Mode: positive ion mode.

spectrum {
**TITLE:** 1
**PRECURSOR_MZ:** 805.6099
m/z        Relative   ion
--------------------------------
760.5835   1.00       C42H83NO8P+
184.0730   0.62       C5H15NO4P+
758.5733   0.24       C42H81NO8P+
759.5803   0.23
746.5417   0.17
787.6442   0.16
746.4845   0.11
504.3409   0.11
746.5672   0.10       C41H81NO8P+
622.5386   0.08       C38H72NO5+
526.3040   0.08
787.6057   0.07
185.0774   0.07
664.5380   0.07
}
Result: Tentative composition C43H86N2O9P+. It comes off at 405 s.

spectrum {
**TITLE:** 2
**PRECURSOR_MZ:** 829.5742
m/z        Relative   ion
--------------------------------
829.5751   1.00       C44H82N2O10P+ precursor
526.3328   0.10       C28H49NO6P+
506.3526   0.08       C30H51O4P+•
184.0740   0.07       C5H15NO4P+
810.5964   0.05
627.5292   0.05
687.4428   0.04
826.9285   0.03
825.5462   0.03
809.4652   0.02
789.4819   0.02
789.4501   0.02
809.6041   0.01
502.3222   0.01
}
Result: Tentative composition C44H82N2O10P+. Estimated probability 0.52. It comes off at 414 s.

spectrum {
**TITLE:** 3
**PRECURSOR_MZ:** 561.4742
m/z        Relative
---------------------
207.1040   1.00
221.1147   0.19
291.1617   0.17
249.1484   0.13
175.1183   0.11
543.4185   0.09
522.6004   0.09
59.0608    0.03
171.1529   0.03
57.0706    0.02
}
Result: Tentative formulas, best first: C33H61N4O3+ (score 0.23, explains 79%). It comes off at 449 s.

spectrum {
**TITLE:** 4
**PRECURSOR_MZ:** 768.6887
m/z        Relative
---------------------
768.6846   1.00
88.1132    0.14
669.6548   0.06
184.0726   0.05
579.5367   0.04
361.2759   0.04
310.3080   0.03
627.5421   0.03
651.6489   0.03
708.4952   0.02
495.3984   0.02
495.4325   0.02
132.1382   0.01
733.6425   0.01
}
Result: Fragments with one fitting formula: 132.1382 C7H18NO+, 88.1132 C5H14N+. It comes off at 513 s.

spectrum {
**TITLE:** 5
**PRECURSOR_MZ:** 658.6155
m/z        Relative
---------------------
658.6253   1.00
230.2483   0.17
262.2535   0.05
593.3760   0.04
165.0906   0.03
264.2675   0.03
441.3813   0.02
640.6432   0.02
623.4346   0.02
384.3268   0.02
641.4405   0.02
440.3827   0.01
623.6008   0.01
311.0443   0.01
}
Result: Tentative formulas, best first: C43H80NO3+ (score 0.62, explains 42%). Under C43H80NO3+: assigned ions: 264.2675 C18H34N+, 262.2535 C18H32N+, 230.2483 C14H32NO+, 165.0906 C10H13O2+. It comes off at 538 s.

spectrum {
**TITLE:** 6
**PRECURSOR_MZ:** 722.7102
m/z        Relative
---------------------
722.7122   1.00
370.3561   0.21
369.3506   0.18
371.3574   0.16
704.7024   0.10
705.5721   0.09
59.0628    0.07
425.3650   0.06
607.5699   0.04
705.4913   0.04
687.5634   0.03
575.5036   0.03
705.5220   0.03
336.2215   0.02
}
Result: Losses from the precursor: H2O to 704.7024. It comes off at 543 s.

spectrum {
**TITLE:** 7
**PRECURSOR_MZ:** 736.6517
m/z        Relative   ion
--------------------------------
736.6409   1.00       C45H86NO6+ precursor
439.3801   0.24       C27H51O4+
575.5031   0.18       C37H67O4+
463.3805   0.18       C29H51O4+
701.5771   0.16
431.2855   0.07
683.5670   0.03
547.4719   0.03       C35H63O4+
465.3867   0.03
178.9995   0.02
437.3661   0.02       C27H49O4+
719.6036   0.02
493.4231   0.02       C31H57O4+
59.0624    0.02
}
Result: Tentative composition C45H86NO6+. It comes off at 556 s.

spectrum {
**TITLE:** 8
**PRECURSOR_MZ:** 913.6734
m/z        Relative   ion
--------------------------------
913.6686   1.00       C57H94KO6+ precursor
602.5225   0.38       C41H71K+•
601.5204   0.19       C39H69O4+
896.7391   0.12
626.5218   0.03
604.5441   0.02
88.1127    0.02
600.5106   0.02
576.5026   0.02
625.5220   0.01
614.4900   0.01
603.5347   0.01
615.5009   0.01
613.4841   0.01
}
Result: Tentative composition C57H94KO6+. It comes off at 587 s.

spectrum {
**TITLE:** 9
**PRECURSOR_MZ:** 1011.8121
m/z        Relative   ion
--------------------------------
926.7275   1.00       C60H96NO6+
1011.8142  0.67       C65H107N2O6+ precursor
951.7352   0.31       C62H97NO6+•
953.7477   0.18       C62H99NO6+•
929.7442   0.07
429.3749   0.05       C29H49O2+
430.3757   0.04
445.3689   0.02
967.7242   0.02
601.5266   0.02
649.5153   0.01
88.1145    0.01
59.0628    0.01
923.7323   0.01
}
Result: Tentative composition C65H107N2O6+. Another ion of the same compound would help confirm this. Estimated probability 0.76. It comes off at 606 s.

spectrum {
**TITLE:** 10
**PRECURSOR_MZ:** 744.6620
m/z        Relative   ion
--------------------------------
369.3523   1.00       C27H45+
744.6633   0.59       C51H86NO2+ precursor
161.1320   0.02
243.2128   0.02
368.2051   0.02
287.2717   0.01
397.3806   0.01
184.0740   0.01
233.2210   0.01
727.6429   0.01
203.1826   0.01
147.1161   0.01
259.2384   0.01
603.5436   0.01
}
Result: Probably CE 24:5, C51H82O2, as [M+NH4]+. Estimated probability 0.81. It comes off at 655 s.

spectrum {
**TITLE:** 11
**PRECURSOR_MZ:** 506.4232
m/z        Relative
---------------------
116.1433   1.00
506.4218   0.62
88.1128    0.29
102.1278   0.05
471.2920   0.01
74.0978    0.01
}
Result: Fragments with one fitting formula: 116.1433 C7H18N+, 102.1278 C6H16N+, 88.1128 C5H14N+. Tentative formulas, best first: C31H56NO4+ (score 0.41, explains 88%). It comes off at 745 s.

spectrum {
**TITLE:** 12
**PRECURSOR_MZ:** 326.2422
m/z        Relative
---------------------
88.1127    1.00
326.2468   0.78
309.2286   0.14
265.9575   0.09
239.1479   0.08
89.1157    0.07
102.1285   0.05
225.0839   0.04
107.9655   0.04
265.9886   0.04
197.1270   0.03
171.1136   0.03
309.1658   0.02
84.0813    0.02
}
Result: Fragments with one fitting formula: 102.1285 C6H16N+, 88.1127 C5H14N+. It comes off at 752 s.

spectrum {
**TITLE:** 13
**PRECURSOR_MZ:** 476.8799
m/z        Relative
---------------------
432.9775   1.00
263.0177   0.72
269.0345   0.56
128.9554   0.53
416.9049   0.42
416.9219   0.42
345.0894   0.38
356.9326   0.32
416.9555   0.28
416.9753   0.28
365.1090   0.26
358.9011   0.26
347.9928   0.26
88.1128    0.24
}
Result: Fragments with one fitting formula: 88.1128 C5H14N+. It comes off at 761 s.

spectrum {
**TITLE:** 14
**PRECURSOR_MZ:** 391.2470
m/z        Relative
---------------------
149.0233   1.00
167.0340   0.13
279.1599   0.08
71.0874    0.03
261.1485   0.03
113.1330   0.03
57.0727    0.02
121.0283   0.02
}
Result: Tentative formulas, best first: C23H35O5+ (score 0.38, explains 87%). It comes off at 787 s.

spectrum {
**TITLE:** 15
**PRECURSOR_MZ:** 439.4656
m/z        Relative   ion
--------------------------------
88.1132    1.00       C5H14N+
439.4623   0.73       C28H59N2O+ precursor
352.3568   0.14       C23H46NO+
102.1280   0.10       C6H16N+
357.1483   0.07
352.2048   0.07
422.3481   0.04
379.1820   0.03
338.2140   0.03
89.1167    0.03
404.3270   0.02
379.2481   0.02
352.2366   0.02
59.0633    0.01
}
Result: Tentative composition C28H59N2O+. Estimated probability 0.77. It comes off at 790 s.

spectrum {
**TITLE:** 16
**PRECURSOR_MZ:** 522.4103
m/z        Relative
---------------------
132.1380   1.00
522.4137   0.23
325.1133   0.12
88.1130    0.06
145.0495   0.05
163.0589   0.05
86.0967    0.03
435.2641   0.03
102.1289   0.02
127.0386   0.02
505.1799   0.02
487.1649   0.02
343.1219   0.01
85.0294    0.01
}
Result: Fragments with one fitting formula: 132.1380 C7H18NO+, 88.1130 C5H14N+. It comes off at 813 s.

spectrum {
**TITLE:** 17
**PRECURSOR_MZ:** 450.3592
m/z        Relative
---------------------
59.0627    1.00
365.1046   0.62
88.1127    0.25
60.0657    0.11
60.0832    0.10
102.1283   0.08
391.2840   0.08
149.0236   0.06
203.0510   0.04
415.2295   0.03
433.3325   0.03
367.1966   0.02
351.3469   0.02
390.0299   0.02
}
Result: Fragments with one fitting formula: 102.1283 C6H16N+, 88.1127 C5H14N+. It comes off at 848 s.

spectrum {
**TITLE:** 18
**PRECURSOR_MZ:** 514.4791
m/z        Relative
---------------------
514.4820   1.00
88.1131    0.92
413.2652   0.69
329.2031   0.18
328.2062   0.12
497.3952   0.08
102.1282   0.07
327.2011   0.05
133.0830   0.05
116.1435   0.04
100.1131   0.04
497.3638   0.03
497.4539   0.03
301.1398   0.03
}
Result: Fragments with one fitting formula: 102.1282 C6H16N+, 88.1131 C5H14N+. It comes off at 868 s.

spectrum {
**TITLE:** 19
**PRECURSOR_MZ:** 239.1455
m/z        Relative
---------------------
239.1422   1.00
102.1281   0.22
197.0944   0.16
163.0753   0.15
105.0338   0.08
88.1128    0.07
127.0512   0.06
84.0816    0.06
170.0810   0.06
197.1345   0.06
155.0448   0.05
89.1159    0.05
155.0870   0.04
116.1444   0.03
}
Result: Losses from the precursor: C2H2O to 197.1345. It comes off at 921 s.

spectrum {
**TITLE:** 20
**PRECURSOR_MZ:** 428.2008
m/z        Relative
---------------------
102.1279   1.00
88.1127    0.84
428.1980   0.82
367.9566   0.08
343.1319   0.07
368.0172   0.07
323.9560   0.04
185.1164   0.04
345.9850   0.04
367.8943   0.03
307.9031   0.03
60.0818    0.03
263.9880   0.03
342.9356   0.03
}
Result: Fragments with one fitting formula: 102.1279 C6H16N+, 88.1127 C5H14N+. Tentative formulas, best first: C24H31NO4P+ (score 0.37, explains 55%). It comes off at 933 s.

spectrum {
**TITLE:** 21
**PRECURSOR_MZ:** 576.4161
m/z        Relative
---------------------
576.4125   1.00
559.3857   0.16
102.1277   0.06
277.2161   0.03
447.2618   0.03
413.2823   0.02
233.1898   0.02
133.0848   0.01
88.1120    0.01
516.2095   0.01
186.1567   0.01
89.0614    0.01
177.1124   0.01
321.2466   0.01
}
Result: Fragments with one fitting formula: 102.1277 C6H16N+, 88.1120 C5H14N+. It comes off at 938 s.

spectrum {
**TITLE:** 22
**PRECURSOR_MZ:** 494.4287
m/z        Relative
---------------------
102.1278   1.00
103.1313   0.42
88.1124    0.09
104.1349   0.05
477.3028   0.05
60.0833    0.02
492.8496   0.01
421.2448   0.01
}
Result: Fragments with one fitting formula: 102.1278 C6H16N+, 88.1124 C5H14N+. It comes off at 953 s.

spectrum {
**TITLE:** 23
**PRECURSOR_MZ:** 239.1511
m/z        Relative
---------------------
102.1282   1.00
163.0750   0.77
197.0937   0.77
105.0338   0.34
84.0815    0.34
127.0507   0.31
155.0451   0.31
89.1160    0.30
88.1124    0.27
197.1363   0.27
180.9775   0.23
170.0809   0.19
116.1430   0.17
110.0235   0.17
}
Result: Fragments with one fitting formula: 116.1430 C7H18N+, 110.0235 C5H4NO2+, 102.1282 C6H16N+, 88.1124 C5H14N+, 84.0815 C5H10N+. It comes off at 988 s.

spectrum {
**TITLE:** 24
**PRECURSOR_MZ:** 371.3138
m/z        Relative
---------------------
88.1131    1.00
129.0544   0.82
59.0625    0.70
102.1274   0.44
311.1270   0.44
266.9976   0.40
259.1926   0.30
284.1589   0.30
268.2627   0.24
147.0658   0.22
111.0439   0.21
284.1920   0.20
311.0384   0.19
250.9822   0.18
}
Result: Fragments with one fitting formula: 102.1274 C6H16N+, 88.1131 C5H14N+. It comes off at 1017 s.

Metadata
Species: Rattus norvegicus
Run details: method: RP LC-QTOF; material: plasma
Study: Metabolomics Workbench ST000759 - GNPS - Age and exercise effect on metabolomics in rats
